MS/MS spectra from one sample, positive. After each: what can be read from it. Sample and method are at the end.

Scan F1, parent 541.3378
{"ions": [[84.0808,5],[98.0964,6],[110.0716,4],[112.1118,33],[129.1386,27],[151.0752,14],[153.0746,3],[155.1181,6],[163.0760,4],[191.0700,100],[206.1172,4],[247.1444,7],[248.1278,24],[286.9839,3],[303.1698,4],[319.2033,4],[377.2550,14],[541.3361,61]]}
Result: C30H45N4O5+; most likely C30H44N4O5 as [M+H]+. No structure assigned. Estimated probability 0.89. Elutes at 2.6 min.
Annotated peaks: 84.0808 = C5H10N+; 98.0964 = C6H12N+; 112.1118 = C7H14N+; 129.1386 = C7H17N2+; 151.0752 = C9H11O2+; 155.1181 = C8H15N2O+; 191.0700 = C11H11O3+; 206.1172 = C12H16NO2+; 247.1444 = C14H19N2O2+; 248.1278 = C14H18NO3+; 303.1698 = C17H23N2O3+; 377.2550 = C20H33N4O3+; 541.3361 = precursor

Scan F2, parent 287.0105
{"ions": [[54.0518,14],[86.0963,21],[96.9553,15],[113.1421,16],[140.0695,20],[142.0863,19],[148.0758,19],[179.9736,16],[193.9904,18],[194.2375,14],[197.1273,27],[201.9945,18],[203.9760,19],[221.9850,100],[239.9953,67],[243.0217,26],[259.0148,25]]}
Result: Precursor loses CO to 259.0148, CO2 to 243.0217. Fragments with one fitting formula: 86.0963 C5H12N+. Elutes at 2.4 min.

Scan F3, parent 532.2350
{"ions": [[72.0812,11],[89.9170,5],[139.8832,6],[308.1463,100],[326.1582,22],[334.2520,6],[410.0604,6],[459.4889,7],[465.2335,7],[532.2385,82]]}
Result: Candidate ion formulas, none certain: C28H38NO7S+ (score 0.54, explains 70%). Assuming C28H38NO7S+: fragment formulas: 334.2520 C24H32N+, 308.1463 C20H22NS+, 72.0812 C4H10N+. Elutes at 2.5 min.

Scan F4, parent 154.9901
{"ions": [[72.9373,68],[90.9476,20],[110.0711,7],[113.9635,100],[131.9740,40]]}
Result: Reads as inorganic or metal-containing ion. Estimated probability 0.80. Elutes at 2.6 min.

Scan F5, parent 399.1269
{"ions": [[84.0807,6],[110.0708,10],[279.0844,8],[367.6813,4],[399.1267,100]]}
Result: [M+Na]+ of C17H20N4O6, probably Riboflavin, Cc1cc2nc3c(=O)[nH]c(=O)nc-3n(CC(O)C(O)C(O)CO)c2cc1C. A better scan would help confirm this. Estimated probability 0.77. Elutes at 2.5 min.
Ranked candidates for C17H20N4O6 [M+Na]+: Riboflavin, Cc1cc2nc3c(=O)[nH]c(=O)nc-3n(CC(O)C(O)C(O)CO)c2cc1C 0.77; other 0.23
Annotated peaks: 84.0807 = C5H10N+; 110.0708 = C5H8N3+; 399.1267 = precursor

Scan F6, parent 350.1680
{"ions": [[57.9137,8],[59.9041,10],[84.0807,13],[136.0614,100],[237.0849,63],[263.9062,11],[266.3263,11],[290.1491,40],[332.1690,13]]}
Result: C15H25N3NaO5+; most likely C15H25N3O5 as [M+Na]+. No structure assigned. A better scan would help confirm this. Estimated probability 0.80. Elutes at 2.6 min.
Annotated peaks: 84.0807 = C5H10N+; 237.0849 = C9H14N2NaO4+; 290.1491 = C15H20N3O3+ (H5NaO2 lost)

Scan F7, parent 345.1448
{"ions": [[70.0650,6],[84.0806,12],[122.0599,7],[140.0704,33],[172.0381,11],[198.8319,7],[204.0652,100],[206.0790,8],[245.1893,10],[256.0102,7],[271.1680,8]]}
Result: Fragments with one fitting formula: 140.0704 C7H10NO2+, 122.0599 C7H8NO+, 84.0806 C5H10N+, 70.0650 C4H8N+. Elutes at 2.6 min.

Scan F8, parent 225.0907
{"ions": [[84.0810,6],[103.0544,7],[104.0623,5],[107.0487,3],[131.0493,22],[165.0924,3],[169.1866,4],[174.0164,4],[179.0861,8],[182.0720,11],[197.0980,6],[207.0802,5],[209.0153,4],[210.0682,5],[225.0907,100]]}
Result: Precursor loses H2O to 207.0802, CH2O2 to 179.0861. Fragments with one fitting formula: 107.0487 C7H7O+, 103.0544 C8H7+, 84.0810 C5H10N+. Elutes at 2.5 min.

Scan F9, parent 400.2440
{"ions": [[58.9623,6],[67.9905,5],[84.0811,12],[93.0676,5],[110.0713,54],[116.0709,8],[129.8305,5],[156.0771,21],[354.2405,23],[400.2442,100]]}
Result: Fragments with one fitting formula: 116.0709 C5H10NO2+, 110.0713 C5H8N3+, 84.0811 C5H10N+. Elutes at 2.7 min.

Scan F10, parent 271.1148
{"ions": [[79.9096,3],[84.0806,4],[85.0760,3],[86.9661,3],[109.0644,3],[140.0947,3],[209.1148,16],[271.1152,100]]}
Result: Fragments with one fitting formula: 109.0644 C7H9O+, 85.0760 C4H9N2+, 84.0806 C5H10N+. Elutes at 2.7 min.

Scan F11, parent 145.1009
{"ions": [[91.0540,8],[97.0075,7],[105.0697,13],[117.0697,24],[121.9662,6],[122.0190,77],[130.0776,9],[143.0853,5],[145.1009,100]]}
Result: Ion formula C11H13+; adduct and structure open. Elutes at 2.7 min.

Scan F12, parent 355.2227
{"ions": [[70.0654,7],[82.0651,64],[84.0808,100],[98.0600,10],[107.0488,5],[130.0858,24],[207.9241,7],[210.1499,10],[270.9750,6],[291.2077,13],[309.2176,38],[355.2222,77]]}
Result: Tentative composition C18H31N2O5+. A better scan would help confirm this. Estimated probability 0.76. Elutes at 2.6 min.
Annotated peaks: 70.0654 = C4H8N+; 82.0651 = C5H8N+; 84.0808 = C5H10N+; 98.0600 = C5H8NO+; 107.0488 = C7H7O+; 130.0858 = C6H12NO2+; 309.2176 = C17H29N2O3+ (CH2O2 lost); 355.2222 = precursor

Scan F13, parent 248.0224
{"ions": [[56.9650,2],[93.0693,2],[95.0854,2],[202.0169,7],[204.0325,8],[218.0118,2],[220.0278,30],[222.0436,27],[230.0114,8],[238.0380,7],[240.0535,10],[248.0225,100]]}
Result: Reads as calcium adduct ion (CaC10H10NO4+). Estimated probability 0.82. Elutes at 2.4 min.

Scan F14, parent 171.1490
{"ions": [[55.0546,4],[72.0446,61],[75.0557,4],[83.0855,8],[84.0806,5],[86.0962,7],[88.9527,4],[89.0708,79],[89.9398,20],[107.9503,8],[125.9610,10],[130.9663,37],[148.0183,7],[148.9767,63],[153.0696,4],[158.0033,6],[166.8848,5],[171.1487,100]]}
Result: Tentatively 3-Cyclohexyl-1,1-dimethylurea, CN(C)C(=O)NC1CCCCC1 (C9H18N2O, [M+H]+). Estimated probability 0.59. Elutes at 2.7 min.
Ranked candidates for C9H18N2O [M+H]+: 3-Cyclohexyl-1,1-dimethylurea, CN(C)C(=O)NC1CCCCC1 0.59; other 0.41
Annotated peaks: 55.0546 = C4H7+; 72.0446 = C3H6NO+ (C6H13N lost); 75.0557 = C2H7N2O+ (C7H12 lost); 83.0855 = C6H11+ (C3H8N2O lost); 84.0806 = C5H10N+ (C4H9NO lost); 86.0962 = C5H12N+ (C4H7NO lost); 89.0708 = C3H9N2O+ (C6H10 lost); 171.1487 = precursor

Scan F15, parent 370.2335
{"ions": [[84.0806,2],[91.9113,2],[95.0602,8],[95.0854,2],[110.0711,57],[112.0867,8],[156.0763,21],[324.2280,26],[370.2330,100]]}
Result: Tentative composition C18H32N3O5+. Likely class: Carboxylic acids and derivatives. Estimated probability 0.84. Elutes at 2.6 min.
Annotated peaks: 95.0602 = C5H7N2+; 110.0711 = C5H8N3+; 112.0867 = C5H10N3+; 156.0763 = C6H10N3O2+; 324.2280 = C17H30N3O3+ (CH2O2 lost); 370.2330 = precursor

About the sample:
Organism: Mus musculus
Acquired on: Q Exactive
Sample: time: pre sleep deprivation; material: stool; strain: C57BL/6N; extract: methanol-water (1:1); latitude and longitude as deposited: 42.06 N, 87.67 W; method: C18 reverse phase, positive mode, Q Exactive; treatment: BBS (control); sleep: sleep deprivation
Data set: ONR Primary - Stool
